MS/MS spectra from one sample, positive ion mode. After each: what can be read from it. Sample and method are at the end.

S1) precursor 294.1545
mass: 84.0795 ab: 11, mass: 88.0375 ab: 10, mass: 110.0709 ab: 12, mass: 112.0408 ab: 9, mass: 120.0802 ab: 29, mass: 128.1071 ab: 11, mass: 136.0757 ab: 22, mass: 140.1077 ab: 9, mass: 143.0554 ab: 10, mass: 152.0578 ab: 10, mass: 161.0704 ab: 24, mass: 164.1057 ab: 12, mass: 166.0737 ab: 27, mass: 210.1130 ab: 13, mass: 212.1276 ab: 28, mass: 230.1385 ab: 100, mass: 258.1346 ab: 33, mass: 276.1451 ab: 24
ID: Tentatively CC(C)CC(NC(C=O)C(O)C(O)C(O)CO)C(=O)O or a related isomer (C12H23NO7, [M+H]+). A better scan would help confirm this. (p = 0.51). It comes off at 27 s.
Peak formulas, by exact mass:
- 120.0802: C8H10N+ (loss of C4H14O7)
- 128.1071: C7H14NO+ (loss of C5H10O6)
- 136.0757: C8H10NO+ (loss of C4H14O6)
- 140.1077: C8H14NO+ (loss of C4H10O6)
- 210.1130: C11H16NO3+ (loss of CH8O4)
- 230.1385: C11H20NO4+ (loss of CH2O2 + H2O)
- 258.1346: C12H20NO5+ (loss of 2 H2O)
- 276.1451: C12H22NO6+ (loss of H2O)
Candidates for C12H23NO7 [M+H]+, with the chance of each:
- CC(C)CC(NC(C=O)C(O)C(O)C(O)CO)C(=O)O, p=0.51
- 2-[(2,3,4,5-tetrahydroxyoxan-2-yl)methylamino]hexanoic acid, CCCCC(NCC1(O)OCC(O)C(O)C1O)C(=O)O, p=0.03
- other, p=0.46

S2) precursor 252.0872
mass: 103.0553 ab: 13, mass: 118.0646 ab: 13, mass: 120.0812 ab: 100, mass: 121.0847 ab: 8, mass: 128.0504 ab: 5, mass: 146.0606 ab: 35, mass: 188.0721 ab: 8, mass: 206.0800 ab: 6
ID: [M+H]+ of C12H13NO5; best candidate, uncertain: n-carboxyacetyl-d-phenylalanine, O=C(O)CC(=O)NC(Cc1ccccc1)C(=O)O. (p = 0.52). It comes off at 193 s.
Peak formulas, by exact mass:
- 103.0553: C8H7+ (loss of C4H7NO5)
- 118.0646: C8H8N+ (loss of C4H6O5)
- 120.0812: C8H10N+ (loss of C4H4O5)
- 128.0504: C9H6N+ (loss of C3H8O5)
- 146.0606: C9H8NO+ (loss of C3H6O4)
Candidates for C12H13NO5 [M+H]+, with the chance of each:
- n-carboxyacetyl-d-phenylalanine, O=C(O)CC(=O)NC(Cc1ccccc1)C(=O)O, p=0.52
- other, p=0.48

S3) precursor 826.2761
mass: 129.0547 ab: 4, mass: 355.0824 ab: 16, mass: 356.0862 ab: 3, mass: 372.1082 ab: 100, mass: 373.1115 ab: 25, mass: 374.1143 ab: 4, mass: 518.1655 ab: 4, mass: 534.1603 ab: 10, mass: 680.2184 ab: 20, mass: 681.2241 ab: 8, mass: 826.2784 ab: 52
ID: Tentative composition C37H48NO20+. (p = 0.84). It comes off at 200 s.
Peak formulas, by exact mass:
- 129.0547: C6H9O3+
- 355.0824: C19H15O7+
- 372.1082: C19H18NO7+
- 518.1655: C25H28NO11+
- 534.1603: C25H28NO12+
- 680.2184: C31H38NO16+ (loss of C6H10O4)
- 826.2784: precursor

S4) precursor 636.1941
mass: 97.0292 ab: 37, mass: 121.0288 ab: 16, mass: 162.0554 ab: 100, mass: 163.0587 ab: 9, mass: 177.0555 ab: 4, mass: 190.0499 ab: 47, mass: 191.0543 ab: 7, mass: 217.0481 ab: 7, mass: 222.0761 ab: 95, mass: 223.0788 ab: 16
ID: Tentative composition C29H34NO15+. (p = 0.73). It comes off at 206 s.
Peak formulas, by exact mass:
- 97.0292: C5H5O2+
- 121.0288: C7H5O2+
- 162.0554: C9H8NO2+
- 190.0499: C10H8NO3+
- 222.0761: C11H12NO4+

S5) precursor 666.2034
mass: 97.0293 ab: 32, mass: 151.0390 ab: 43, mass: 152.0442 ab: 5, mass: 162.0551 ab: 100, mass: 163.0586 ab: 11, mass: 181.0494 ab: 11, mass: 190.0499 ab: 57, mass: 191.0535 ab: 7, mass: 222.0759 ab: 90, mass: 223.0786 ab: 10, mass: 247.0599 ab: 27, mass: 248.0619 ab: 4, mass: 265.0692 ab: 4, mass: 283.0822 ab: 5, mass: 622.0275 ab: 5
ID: Likely formula C30H35NO16 ([M+H]+, ion C30H36NO16+). Likely class: Tannins. (p = 0.82). It comes off at 209 s.
Peak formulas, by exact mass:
- 97.0293: C5H5O2+
- 151.0390: C8H7O3+
- 162.0551: C9H8NO2+
- 181.0494: C9H9O4+
- 190.0499: C10H8NO3+
- 222.0759: C11H12NO4+
- 247.0599: C13H11O5+
- 283.0822: C13H15O7+

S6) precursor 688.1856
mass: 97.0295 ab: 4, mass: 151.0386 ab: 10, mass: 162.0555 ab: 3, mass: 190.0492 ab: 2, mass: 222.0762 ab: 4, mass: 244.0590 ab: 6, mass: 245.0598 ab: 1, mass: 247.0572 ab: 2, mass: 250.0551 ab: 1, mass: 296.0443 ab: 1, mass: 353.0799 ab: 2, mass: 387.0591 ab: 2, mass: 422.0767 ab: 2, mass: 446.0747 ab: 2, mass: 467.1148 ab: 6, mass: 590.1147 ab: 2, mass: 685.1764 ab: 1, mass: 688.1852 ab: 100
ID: Likely formula C30H35NO16 ([M+Na]+, ion C30H35NNaO16+). Another ion of the same compound would help confirm this. (p = 0.76). It comes off at 212 s.
Peak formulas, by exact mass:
- 97.0295: C5H5O2+
- 151.0386: C8H7O3+
- 162.0555: C9H8NO2+
- 222.0762: C11H12NO4+
- 244.0590: C11H11NNaO4+
- 353.0799: C21H14NaO4+
- 387.0591: C18H13NO9+•
- 422.0767: C9H21NNaO16+
- 467.1148: C28H19O7+
- 688.1852: precursor

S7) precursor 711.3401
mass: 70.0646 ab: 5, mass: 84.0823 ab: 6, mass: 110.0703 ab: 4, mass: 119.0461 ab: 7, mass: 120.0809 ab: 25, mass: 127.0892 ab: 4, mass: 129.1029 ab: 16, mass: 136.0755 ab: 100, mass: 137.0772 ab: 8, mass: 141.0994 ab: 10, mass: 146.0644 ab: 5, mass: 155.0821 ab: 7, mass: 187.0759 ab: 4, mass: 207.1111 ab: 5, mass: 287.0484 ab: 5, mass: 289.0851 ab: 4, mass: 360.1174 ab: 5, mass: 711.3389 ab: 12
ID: Low-mass fragments fit 155.0821 C7H11N2O2+, 129.1029 C6H13N2O+, 120.0809 C8H10N+. It comes off at 221 s.

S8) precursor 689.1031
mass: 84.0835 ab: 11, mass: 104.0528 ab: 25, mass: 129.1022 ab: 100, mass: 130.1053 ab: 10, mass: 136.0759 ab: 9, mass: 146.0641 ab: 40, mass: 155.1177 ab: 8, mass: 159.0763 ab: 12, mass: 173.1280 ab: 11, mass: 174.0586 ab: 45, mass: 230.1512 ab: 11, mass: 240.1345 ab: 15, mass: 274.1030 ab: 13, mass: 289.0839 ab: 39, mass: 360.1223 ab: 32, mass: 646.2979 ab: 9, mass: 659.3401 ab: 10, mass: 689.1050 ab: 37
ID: Low-mass fragments fit 159.0763 C6H11N2O3+, 136.0759 C8H10NO+. It comes off at 227 s.

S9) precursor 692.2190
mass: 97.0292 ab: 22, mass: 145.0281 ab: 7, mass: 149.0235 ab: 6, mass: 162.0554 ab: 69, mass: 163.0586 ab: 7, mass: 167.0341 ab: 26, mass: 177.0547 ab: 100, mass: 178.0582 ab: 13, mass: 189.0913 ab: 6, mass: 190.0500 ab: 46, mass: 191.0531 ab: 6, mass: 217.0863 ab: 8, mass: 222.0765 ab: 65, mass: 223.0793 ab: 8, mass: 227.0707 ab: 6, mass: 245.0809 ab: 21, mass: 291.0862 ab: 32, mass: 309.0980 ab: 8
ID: Tentative composition C32H38NO16+. (p = 0.74). It comes off at 232 s.
Peak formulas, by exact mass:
- 97.0292: C5H5O2+
- 145.0281: C9H5O2+
- 149.0235: C8H5O3+
- 162.0554: C9H8NO2+
- 167.0341: C8H7O4+
- 177.0547: C10H9O3+
- 189.0913: C12H13O2+
- 190.0500: C10H8NO3+
- 217.0863: C13H13O3+
- 222.0765: C11H12NO4+
- 227.0707: C14H11O3+
- 245.0809: C14H13O4+
- 291.0862: C15H15O6+
- 309.0980: C15H17O7+

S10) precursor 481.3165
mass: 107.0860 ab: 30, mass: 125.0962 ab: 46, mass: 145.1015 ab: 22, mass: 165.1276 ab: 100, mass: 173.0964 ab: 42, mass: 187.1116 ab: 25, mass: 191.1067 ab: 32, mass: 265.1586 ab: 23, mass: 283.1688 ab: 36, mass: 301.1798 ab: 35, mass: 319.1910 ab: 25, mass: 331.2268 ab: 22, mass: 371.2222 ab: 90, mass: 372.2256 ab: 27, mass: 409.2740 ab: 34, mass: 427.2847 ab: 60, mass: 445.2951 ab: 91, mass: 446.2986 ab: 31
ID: [M+H]+ of C27H44O7; probably Ecdysterone, CC(C)(O)CCC(O)C(C)(O)C1CCC2(O)C3=CC(=O)C4CC(O)C(O)CC4(C)C3CCC12C or a near isomer. Likely class: Steroids and steroid derivatives. (p = 0.74). It comes off at 233 s.
Peak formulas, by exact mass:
- 107.0860: C8H11+
- 125.0962: C8H13O+
- 145.1015: C11H13+
- 165.1276: C11H17O+
- 173.0964: C12H13O+
- 187.1116: C13H15O+
- 191.1067: C12H15O2+
- 319.1910: C19H27O4+ (loss of C8H18O3)
- 331.2268: C21H31O3+ (loss of C6H14O4)
- 409.2740: C27H37O3+ (loss of H8O4)
- 427.2847: C27H39O4+ (loss of 3 H2O)
- 445.2951: C27H41O5+ (loss of 2 H2O)
Candidates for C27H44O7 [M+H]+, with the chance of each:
- CC(C(O)C(O)CC(C)(C)O)C1CCC2(O)C3=CC(=O)C4CC(O)C(O)CC4(C)C3CCC12C, p=0.30
- Ecdysterone, CC(C)(O)CCC(O)C(C)(O)C1CCC2(O)C3=CC(=O)C4CC(O)C(O)CC4(C)C3CCC12C, p=0.30
- CC(C1CCC2(O)C3=CC(=O)C4CC(O)C(O)CC4(C)C3CCC12C)C(O)(O)CCC(C)(C)O, p=0.04
- 25S-Inokosterone, CC(CO)CCC(O)C(C)(O)C1CCC2(O)C3=CC(=O)C4CC(O)C(O)CC4(C)C3CCC12C, p=0.04
- other, p=0.32

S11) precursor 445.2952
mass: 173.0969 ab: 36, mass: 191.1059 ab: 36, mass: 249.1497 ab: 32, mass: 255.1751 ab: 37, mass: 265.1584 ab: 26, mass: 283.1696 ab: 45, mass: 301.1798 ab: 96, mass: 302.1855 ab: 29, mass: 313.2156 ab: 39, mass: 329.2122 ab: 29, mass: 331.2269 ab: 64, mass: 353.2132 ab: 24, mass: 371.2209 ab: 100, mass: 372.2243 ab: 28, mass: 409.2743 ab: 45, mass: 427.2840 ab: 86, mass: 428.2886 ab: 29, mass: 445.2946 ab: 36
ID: Composition C27H41O5+; not identified further. Likely class: Steroids and steroid derivatives. (p = 1.00). It comes off at 234 s.
Peak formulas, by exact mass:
- 173.0969: C12H13O+
- 249.1497: C15H21O3+ (loss of C12H20O2)
- 255.1751: C18H23O+ (loss of C9H18O4)
- 283.1696: C19H23O2+ (loss of C8H18O3)
- 301.1798: C19H25O3+ (loss of C8H16O2)
- 329.2122: C21H29O3+ (loss of C6H12O2)
- 331.2269: C21H31O3+ (loss of C6H10O2)
- 409.2743: C27H37O3+ (loss of 2 H2O)
- 427.2840: C27H39O4+ (loss of H2O)
- 445.2946: precursor

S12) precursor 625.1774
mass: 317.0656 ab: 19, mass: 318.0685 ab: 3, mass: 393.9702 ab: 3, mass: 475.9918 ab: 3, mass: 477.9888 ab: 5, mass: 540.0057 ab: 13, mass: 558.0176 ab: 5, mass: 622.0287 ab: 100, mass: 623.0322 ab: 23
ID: Composition C28H33O16+; not identified further. Some main peaks are unassigned, so the spectrum may be mixed. It comes off at 240 s.

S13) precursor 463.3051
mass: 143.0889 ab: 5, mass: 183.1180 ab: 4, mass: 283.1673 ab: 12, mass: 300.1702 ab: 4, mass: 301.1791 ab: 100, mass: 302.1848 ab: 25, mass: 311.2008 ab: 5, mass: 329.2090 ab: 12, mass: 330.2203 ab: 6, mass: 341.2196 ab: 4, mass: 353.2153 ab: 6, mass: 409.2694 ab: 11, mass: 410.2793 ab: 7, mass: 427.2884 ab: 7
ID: Composition C27H43O6+; not identified further. It comes off at 253 s.

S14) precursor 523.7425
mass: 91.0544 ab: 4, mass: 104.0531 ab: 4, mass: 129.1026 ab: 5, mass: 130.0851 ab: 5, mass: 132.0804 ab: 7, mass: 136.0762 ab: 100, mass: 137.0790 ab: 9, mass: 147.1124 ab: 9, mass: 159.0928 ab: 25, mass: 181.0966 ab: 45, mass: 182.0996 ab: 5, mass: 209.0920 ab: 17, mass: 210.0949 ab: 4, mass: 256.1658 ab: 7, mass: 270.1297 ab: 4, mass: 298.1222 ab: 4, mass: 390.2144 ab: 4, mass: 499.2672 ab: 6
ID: Low-mass fragments fit 136.0762 C8H10NO+, 129.1026 C6H13N2O+. It comes off at 255 s.

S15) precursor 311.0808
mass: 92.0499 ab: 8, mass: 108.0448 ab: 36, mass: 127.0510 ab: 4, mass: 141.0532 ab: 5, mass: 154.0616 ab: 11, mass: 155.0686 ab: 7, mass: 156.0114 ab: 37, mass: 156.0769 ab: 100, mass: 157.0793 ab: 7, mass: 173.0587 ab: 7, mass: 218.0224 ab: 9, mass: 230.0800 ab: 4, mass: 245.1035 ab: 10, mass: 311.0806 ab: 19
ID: Likely Sulfadimethoxine, COc1cc(NS(=O)(=O)c2ccc(N)cc2)nc(OC)n1 (C12H14N4O4S, [M+H]+). Likely class: Benzene and substituted derivatives. (p = 0.79). It comes off at 261 s.
Peak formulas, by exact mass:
- 92.0499: C6H6N+
- 108.0448: C6H6NO+
- 154.0616: C6H8N3O2+ (loss of C6H7NO2S)
- 156.0114: C6H6NO2S+ (loss of C6H9N3O2)
- 156.0769: C6H10N3O2+ (loss of C6H5NO2S)
- 245.1035: C12H13N4O2+ (loss of H2O2S)
- 311.0806: precursor
Candidates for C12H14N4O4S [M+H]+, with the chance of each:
- Sulfadimethoxine, COc1cc(NS(=O)(=O)c2ccc(N)cc2)nc(OC)n1, p=0.79
- sulphamoprine, COc1cc(OC)nc(NS(=O)(=O)c2ccc(N)cc2)n1, p=0.09
- Sulfadoxine, COc1ncnc(NS(=O)(=O)c2ccc(N)cc2)c1OC, p=0.05
- other, p=0.07

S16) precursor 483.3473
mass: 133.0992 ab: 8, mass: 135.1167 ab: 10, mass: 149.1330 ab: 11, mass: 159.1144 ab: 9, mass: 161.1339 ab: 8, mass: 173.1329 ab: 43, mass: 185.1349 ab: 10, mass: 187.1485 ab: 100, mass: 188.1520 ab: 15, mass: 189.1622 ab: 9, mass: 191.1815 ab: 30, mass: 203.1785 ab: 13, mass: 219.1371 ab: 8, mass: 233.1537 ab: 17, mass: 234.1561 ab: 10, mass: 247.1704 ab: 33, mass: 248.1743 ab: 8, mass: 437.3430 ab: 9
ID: Low-mass fragments fit 173.1329 C13H17+, 149.1330 C11H17+, 135.1167 C10H15+. It comes off at 286 s.

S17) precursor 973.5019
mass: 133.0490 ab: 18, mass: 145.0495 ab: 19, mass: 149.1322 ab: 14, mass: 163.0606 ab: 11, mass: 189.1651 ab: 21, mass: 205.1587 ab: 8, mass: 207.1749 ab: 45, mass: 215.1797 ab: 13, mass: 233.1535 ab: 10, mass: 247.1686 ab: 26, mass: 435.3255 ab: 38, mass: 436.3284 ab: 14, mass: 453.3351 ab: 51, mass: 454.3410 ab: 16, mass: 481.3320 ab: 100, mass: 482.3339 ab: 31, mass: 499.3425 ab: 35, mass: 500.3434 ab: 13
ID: Tentatively COC(=O)C1(C)CCC2(C(=O)OC3OC(CO)C(O)C(O)C3O)CCC3(C)C(=CCC4C5(C)CCC(OC6OCC(O)C(OC7OC(CO)C(O)C(O)C7O)C6O)C(C)(CO)C5CCC43C)C2C1 or a related isomer (C48H76O20, [M+H]+). Likely class: Prenol lipids. (p = 0.52). It comes off at 289 s.
Peak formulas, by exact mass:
- 133.0490: C5H9O4+
- 145.0495: C6H9O4+
- 149.1322: C11H17+
- 163.0606: C6H11O5+
- 189.1651: C14H21+
- 205.1587: C14H21O+
- 207.1749: C14H23O+
- 215.1797: C16H23+
- 233.1535: C15H21O2+
- 435.3255: C30H43O2+
- 481.3320: C31H45O4+
- 499.3425: C31H47O5+
Candidates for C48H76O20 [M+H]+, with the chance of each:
- Esculentoside L, COC(=O)C1(C)CCC2(C(=O)OC3OC(CO)C(O)C(O)C3O)CCC3(C)C(=CCC4C5(C)CCC(OC6OCC(OC7OC(CO)C(O)C(O)C7O)C(O)C6O)C(C)(CO)C5CCC43C)C2C1, p=0.15
- COC(=O)C1(C)CCC2(C(=O)OC3OC(CO)C(O)C(O)C3O)CCC3(C)C(=CCC4C5(C)CCC(OC6OCC(O)C(OC7OC(CO)C(O)C(O)C7O)C6O)C(C)(CO)C5CCC43C)C2C1, p=0.03
- COC(=O)C1(C)CCC2(C(=O)OC3OC(CO)C(O)C(O)C3O)CCC3(C)C(=CCC4C5(C)CCC(OC6OCC(O)C(O)C6OC6OC(CO)C(O)C(O)C6O)C(C)(CO)C5CCC43C)C2C1, p=0.03
- other, p=0.79

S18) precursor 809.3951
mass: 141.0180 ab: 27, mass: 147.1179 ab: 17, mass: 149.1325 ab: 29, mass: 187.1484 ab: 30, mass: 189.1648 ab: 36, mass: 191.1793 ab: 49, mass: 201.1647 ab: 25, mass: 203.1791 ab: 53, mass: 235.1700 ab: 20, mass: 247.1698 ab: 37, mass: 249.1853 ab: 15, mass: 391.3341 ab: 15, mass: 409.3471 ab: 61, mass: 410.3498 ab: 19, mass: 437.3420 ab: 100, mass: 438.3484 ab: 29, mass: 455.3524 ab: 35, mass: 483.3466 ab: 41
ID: Tentative composition C41H61O16+. (p = 0.69). It comes off at 305 s.
Peak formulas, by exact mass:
- 141.0180: C6H5O4+
- 147.1179: C11H15+
- 149.1325: C11H17+
- 187.1484: C14H19+
- 189.1648: C14H21+
- 191.1793: C14H23+
- 201.1647: C15H21+
- 203.1791: C15H23+
- 235.1700: C15H23O2+
- 247.1698: C16H23O2+
- 249.1853: C16H25O2+
- 409.3471: C29H45O+
- 437.3420: C30H45O2+
- 455.3524: C30H47O3+
- 483.3466: C31H47O4+
Candidates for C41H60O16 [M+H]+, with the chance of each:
- CC1(C)CCC2(C(=O)O)CCC3(C)C(=CCC4C5(C)CCC(OC6OC(C(=O)O)C7OC(O)(C(=O)O)C(OCC(=O)O)OC7C6O)C(C)(CO)C5CCC43C)C2C1 (in silico), p=0.13
- other, p=0.87

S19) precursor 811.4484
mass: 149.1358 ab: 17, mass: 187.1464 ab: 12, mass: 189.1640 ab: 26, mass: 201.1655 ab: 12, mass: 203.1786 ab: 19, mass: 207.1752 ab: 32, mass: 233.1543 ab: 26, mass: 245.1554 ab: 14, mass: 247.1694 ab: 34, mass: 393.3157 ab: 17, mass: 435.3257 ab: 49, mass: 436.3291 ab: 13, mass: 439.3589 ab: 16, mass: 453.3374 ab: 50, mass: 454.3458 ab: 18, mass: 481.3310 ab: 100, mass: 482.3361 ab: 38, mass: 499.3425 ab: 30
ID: Tentatively Esculentoside C, COC(=O)C1(C)CCC2(C(=O)O)CCC3(C)C(=CCC4C5(C)CCC(OC6OCC(OC7OC(CO)C(O)C(O)C7O)C(O)C6O)C(C)(CO)C5CCC43C)C2C1 or a related isomer (C42H66O15, [M+H]+). Likely class: Prenol lipids. (p = 0.52). It comes off at 324 s.
Peak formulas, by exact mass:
- 189.1640: C14H21+
- 207.1752: C14H23O+
- 233.1543: C15H21O2+
- 247.1694: C16H23O2+
- 393.3157: C28H41O+
- 435.3257: C30H43O2+
- 439.3589: C30H47O2+
- 453.3374: C30H45O3+
- 454.3458: C30H46O3+•
- 481.3310: C31H45O4+
- 499.3425: C31H47O5+
Candidates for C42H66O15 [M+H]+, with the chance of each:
- Esculentoside C, COC(=O)C1(C)CCC2(C(=O)O)CCC3(C)C(=CCC4C5(C)CCC(OC6OCC(OC7OC(CO)C(O)C(O)C7O)C(O)C6O)C(C)(CO)C5CCC43C)C2C1, p=0.13
- COC(=O)C1(C)CCC2(C(=O)OC3OC(CO)C(O)C(O)C3O)CCC3(C)C(=CCC4C5(C)CCC(OC6OCC(O)C(O)C6O)C(C)(CO)C5CCC43C)C2C1, p=0.13
- COC(=O)C1(C)CCC2(C(=O)O)CCC3(C)C(=CCC4C5(C)CCC(OC6OCC(O)C(O)C6OC6OC(CO)C(O)C(O)C6O)C(C)(CO)C5CCC43C)C2C1, p=0.07
- other, p=0.67

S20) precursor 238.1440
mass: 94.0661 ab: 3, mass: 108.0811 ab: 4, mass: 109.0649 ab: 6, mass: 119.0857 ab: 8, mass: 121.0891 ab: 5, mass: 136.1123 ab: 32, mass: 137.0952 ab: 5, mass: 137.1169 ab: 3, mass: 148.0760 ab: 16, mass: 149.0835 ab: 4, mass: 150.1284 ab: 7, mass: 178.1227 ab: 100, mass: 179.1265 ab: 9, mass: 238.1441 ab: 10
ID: Likely formula C13H19NO3 ([M+H]+, ion C13H20NO3+). (p = 0.88). It comes off at 327 s.
Peak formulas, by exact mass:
- 109.0649: C7H9O+ (loss of C6H11NO2)
- 119.0857: C9H11+ (loss of C4H9NO3)
- 136.1123: C9H14N+ (loss of C4H6O3)
- 148.0760: C9H10NO+ (loss of C4H10O2)
- 150.1284: C10H16N+ (loss of C3H4O3)
- 178.1227: C11H16NO+ (loss of C2H4O2)
- 238.1441: precursor

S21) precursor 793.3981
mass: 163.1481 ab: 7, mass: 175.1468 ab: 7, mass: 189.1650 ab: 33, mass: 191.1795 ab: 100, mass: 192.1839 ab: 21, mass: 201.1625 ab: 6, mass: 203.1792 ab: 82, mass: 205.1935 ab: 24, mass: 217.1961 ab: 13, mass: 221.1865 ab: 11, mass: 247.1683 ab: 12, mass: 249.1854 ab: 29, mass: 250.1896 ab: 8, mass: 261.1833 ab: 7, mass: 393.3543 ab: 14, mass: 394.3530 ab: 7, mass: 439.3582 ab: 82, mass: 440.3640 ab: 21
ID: Tentative composition C41H61O15+. (p = 0.57). It comes off at 329 s.
Peak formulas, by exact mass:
- 163.1481: C12H19+
- 189.1650: C14H21+
- 191.1795: C14H23+
- 203.1792: C15H23+
- 217.1961: C16H25+
- 249.1854: C16H25O2+
- 439.3582: C30H47O2+
Candidates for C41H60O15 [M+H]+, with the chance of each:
- Betavulgaroside II, CC1(C)CCC2(C(=O)O)CCC3(C)C(=CCC4C5(C)CCC(OC6OC(C(=O)O)C7OC(O)(C(=O)O)C(OCC(=O)O)OC7C6O)C(C)(C)C5CCC43C)C2C1, p=0.41
- other, p=0.59

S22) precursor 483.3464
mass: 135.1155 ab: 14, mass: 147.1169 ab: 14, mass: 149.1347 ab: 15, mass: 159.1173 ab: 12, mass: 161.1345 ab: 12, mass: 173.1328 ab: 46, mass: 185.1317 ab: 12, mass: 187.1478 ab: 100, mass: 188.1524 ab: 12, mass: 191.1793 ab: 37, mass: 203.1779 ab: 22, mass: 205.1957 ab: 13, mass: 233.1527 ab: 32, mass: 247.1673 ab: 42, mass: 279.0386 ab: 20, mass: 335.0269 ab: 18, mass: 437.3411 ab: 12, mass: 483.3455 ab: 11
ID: Losses from the precursor: CH2O2 to 437.3411. Low-mass fragments fit 173.1328 C13H17+, 159.1173 C12H15+, 147.1169 C11H15+. It comes off at 333 s.

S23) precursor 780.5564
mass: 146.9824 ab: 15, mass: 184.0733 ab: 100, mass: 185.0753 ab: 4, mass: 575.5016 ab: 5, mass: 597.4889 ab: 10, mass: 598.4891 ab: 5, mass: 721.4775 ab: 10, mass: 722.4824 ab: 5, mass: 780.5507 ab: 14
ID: Tentative composition C42H80NNaO8P+. (p = 0.62). It comes off at 544 s.
Peak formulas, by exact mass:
- 146.9824: C2H5NaO4P+
- 575.5016: C35H68NaO4+
- 721.4775: C39H71NaO8P+ (loss of C3H9N)
- 780.5507: precursor

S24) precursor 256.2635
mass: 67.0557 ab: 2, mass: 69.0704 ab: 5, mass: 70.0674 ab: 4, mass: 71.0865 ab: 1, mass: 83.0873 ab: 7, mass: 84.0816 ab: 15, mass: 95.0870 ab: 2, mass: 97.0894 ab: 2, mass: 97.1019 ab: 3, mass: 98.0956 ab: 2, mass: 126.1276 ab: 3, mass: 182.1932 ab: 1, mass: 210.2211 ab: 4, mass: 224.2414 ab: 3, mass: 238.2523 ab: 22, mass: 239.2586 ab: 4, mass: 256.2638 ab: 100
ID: Likely formula C16H33NO ([M+H]+, ion C16H34NO+). It comes off at 550 s.

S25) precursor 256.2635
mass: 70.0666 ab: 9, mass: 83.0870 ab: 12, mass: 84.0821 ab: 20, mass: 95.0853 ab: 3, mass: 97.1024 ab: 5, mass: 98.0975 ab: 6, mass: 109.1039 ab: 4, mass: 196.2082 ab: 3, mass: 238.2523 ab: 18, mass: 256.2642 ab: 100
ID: Composition C16H34NO+; not identified further. A better scan would help confirm this. It comes off at 551 s.

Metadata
Source given for the study: food metagenome
Acquired on: maXis
Method: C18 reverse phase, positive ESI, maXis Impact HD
Material: food
Extract: ethanol-water
Data set: GFOP - Food - Plate1-26;28
MassIVE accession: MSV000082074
